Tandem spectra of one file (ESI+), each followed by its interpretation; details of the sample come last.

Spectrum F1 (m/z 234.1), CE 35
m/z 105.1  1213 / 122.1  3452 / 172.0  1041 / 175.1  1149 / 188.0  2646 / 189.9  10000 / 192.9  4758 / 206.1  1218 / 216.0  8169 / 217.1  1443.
Ion formula probably C9H16NO6+. This spectrum alone may not be enough to confirm it. Retention 1040 s.

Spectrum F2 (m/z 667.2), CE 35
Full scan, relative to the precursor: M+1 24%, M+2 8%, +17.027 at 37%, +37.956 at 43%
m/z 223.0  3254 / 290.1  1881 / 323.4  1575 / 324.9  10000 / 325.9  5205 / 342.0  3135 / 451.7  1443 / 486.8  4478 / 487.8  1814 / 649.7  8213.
Ion formula probably C24H43O21+. Another ion of the same compound would help confirm this. Retention 788 s.

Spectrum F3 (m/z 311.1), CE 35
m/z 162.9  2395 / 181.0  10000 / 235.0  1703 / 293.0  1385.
Ion formula probably C12H15N4O4S+. This spectrum alone may not be enough to confirm it. Retention 1091 s.

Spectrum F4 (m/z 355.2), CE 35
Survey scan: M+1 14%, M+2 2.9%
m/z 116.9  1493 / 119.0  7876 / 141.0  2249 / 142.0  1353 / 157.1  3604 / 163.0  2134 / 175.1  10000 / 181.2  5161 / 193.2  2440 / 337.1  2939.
Ion formula probably C16H28NaO7+. This spectrum alone may not be enough to confirm it. Retention 843 s.

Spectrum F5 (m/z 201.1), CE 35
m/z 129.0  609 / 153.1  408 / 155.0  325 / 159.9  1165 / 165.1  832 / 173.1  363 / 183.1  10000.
Ion formula probably C9H13O5+. This spectrum alone may not be enough to confirm it. Retention 1207 s.

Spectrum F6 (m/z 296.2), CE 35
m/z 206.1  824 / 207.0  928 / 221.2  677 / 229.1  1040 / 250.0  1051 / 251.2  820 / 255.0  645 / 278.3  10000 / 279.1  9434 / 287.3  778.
Ion formula probably C12H26NO7+. This spectrum alone may not be enough to confirm it. Retention 1015 s.

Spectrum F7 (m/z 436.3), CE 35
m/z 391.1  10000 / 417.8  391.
Ion formula probably C26H46NO4+. This spectrum alone may not be enough to confirm it. Retention 1014 s.

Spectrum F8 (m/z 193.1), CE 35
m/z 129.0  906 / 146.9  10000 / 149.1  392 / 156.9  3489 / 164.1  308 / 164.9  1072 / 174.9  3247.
Ion formula probably C7H13O6+. This spectrum alone may not be enough to confirm it. Retention 1105 s.

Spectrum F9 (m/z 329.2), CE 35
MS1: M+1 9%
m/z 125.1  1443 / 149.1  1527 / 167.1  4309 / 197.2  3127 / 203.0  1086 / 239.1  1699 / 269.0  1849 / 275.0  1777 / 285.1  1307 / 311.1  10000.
Ion formula probably C14H26NaO7+. This spectrum alone may not be enough to confirm it. Retention 839 s.

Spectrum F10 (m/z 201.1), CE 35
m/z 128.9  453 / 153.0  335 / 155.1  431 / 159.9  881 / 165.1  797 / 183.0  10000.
Ion formula probably C9H13O5+. This spectrum alone may not be enough to confirm it. The spectrum may be mixed. Retention 1055 s.

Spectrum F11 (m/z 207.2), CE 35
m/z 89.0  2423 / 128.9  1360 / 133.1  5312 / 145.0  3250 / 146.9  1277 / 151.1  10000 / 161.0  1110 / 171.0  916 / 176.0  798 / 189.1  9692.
Ion formula probably C10H23O4+. This spectrum alone may not be enough to confirm it. The spectrum may be mixed. Retention 1190 s.

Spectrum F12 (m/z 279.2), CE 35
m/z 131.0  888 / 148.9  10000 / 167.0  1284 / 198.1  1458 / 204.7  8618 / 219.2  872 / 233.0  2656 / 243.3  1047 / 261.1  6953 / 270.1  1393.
Ion formula probably C16H23O4+. This spectrum alone may not be enough to confirm it. Retention 1147 s.

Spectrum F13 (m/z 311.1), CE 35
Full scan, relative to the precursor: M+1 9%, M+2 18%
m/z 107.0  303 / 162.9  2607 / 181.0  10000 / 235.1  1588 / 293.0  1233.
Ion formula probably C12H15N4O4S+. This spectrum alone may not be enough to confirm it. Retention 875 s.

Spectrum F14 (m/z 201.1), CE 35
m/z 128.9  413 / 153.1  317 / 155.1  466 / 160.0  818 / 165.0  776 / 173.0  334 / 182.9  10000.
Ion formula probably C9H13O5+. This spectrum alone may not be enough to confirm it. Retention 1126 s.

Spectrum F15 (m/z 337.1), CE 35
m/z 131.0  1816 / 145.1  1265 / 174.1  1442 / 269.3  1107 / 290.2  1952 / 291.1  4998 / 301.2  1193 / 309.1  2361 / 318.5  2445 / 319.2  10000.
Ion formula probably C14H18NaO8+. This spectrum alone may not be enough to confirm it. Retention 1196 s.

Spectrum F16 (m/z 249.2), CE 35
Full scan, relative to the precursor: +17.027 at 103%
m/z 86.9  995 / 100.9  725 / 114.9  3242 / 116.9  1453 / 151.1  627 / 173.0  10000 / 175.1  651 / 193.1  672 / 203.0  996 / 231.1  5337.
Ion formula probably C13H29O4+. This spectrum alone may not be enough to confirm it. Retention 1036 s.

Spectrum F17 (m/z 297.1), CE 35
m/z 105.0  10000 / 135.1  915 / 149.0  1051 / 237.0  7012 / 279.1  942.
Ion formula probably C13H17N2O6+. This spectrum alone may not be enough to confirm it. The spectrum may be mixed. Retention 724 s.

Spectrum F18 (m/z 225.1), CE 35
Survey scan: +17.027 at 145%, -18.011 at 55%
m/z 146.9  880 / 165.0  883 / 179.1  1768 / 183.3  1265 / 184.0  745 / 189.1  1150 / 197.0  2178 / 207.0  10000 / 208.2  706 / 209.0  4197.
Ion formula probably C9H13N4O3+. This spectrum alone may not be enough to confirm it. Retention 1124 s.

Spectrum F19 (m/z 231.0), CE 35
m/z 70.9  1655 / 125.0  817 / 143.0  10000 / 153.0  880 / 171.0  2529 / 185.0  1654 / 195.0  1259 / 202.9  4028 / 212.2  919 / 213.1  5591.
Ion formula probably C6H8KO7+. Another ion of the same compound would help confirm this. The spectrum may be mixed. Retention 1100 s.

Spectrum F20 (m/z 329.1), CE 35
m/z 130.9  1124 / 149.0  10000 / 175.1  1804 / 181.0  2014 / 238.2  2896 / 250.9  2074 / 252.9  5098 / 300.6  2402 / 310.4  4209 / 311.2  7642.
Ion formula probably C13H22NaO8+. This spectrum alone may not be enough to confirm it. Retention 732 s.

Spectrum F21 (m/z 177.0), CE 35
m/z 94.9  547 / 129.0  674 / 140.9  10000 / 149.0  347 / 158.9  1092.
Ion formula probably C6H9O6+. This spectrum alone may not be enough to confirm it. Retention 1049 s.

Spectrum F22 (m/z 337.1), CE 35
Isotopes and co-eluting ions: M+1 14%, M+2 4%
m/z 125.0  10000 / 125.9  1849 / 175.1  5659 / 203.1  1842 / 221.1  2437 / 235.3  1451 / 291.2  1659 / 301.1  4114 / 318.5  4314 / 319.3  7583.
Ion formula probably C14H18NaO8+. This spectrum alone may not be enough to confirm it. Retention 837 s.

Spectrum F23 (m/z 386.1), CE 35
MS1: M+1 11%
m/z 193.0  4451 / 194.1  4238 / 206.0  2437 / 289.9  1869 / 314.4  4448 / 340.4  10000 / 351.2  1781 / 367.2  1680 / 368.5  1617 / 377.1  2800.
Ion formula probably C14H25O12+. The selected precursor is its M+1 isotope peak. Retention 815 s.

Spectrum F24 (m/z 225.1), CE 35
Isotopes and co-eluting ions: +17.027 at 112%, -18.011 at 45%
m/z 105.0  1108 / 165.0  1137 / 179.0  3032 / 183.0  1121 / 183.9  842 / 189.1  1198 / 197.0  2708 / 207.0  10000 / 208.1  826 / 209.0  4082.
Ion formula probably C9H13N4O3+. This spectrum alone may not be enough to confirm it. Retention 1102 s.

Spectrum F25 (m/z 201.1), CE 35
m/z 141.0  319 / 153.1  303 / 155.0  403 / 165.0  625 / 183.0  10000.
Ion formula probably C9H13O5+. This spectrum alone may not be enough to confirm it. Retention 961 s.

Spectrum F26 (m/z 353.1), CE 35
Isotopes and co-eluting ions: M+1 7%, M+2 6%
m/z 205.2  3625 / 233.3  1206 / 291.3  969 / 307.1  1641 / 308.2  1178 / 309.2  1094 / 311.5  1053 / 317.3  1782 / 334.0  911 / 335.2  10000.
Ion formula probably C14H18NaO9+. This spectrum alone may not be enough to confirm it. Retention 764 s.

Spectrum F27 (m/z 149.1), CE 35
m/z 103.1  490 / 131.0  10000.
Composition C7H10NaO2+; not identified further. A better scan would help confirm this. The spectrum may be mixed. Retention 720 s.

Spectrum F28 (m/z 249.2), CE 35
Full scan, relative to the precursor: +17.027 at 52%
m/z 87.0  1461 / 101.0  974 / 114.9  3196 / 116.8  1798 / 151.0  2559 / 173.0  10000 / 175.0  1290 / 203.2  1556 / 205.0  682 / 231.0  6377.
Ion formula probably C13H29O4+. This spectrum alone may not be enough to confirm it. Retention 968 s.

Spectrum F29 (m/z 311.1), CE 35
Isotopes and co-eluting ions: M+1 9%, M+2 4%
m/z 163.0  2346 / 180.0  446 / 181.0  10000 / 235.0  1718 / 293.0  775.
Ion formula probably C12H15N4O4S+. This spectrum alone may not be enough to confirm it. Retention 842 s.

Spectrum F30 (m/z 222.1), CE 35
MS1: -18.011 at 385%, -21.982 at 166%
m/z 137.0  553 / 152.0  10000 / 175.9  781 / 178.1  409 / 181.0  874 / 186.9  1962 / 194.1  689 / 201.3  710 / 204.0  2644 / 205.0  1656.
Ion formula probably C8H16NO6+. Another ion of the same compound would help confirm this. Retention 1190 s.

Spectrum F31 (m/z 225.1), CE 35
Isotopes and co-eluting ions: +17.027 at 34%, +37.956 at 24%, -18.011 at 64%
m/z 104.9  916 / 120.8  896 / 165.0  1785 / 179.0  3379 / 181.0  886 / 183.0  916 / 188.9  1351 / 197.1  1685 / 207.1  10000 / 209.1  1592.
Ion formula probably C9H13N4O3+. This spectrum alone may not be enough to confirm it. Retention 899 s.

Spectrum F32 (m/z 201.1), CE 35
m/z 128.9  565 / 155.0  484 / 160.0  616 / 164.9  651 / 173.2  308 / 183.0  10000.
Ion formula probably C9H13O5+. This spectrum alone may not be enough to confirm it. Retention 1018 s.

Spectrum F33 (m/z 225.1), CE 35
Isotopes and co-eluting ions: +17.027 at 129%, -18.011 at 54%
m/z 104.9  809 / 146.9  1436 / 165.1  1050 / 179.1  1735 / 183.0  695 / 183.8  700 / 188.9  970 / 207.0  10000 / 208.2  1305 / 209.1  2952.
Ion formula probably C9H13N4O3+. This spectrum alone may not be enough to confirm it. Retention 991 s.

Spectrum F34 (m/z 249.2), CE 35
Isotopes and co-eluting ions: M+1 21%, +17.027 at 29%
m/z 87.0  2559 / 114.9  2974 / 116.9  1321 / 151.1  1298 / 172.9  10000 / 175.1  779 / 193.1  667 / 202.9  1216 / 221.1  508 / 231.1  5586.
Ion formula probably C13H29O4+. This spectrum alone may not be enough to confirm it. Retention 1001 s.

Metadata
Listed for the study as a whole: Petroselinum crispum, blank sample
Instrument: LTQ-FT (Thermo Fisher Scientific)
Sample: cultivar: Paramount; organism: Petroselinum crispum; treatment: greenhouse grown, 15N labeled; tissue: shoot
Title: LC-MS analysis of parsley
Repository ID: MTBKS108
